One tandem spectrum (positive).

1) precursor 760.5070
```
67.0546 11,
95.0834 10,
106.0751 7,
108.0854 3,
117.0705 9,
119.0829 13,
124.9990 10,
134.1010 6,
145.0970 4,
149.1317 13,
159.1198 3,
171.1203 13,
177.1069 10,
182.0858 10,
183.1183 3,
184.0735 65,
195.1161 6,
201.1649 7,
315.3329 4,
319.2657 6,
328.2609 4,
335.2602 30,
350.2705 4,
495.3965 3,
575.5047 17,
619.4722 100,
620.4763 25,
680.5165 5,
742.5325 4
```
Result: Small ions: 149.1317 C11H17+, 117.0705 C9H9+, 67.0546 C5H7+. Retention 338 s.

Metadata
Instrument: 6560 Q-TOF LC/MS
Study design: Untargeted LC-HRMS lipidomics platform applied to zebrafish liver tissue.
Sample metadata: run type: pooled QC
Dataset: Lipidomics of zebrafish liver tissues
MassIVE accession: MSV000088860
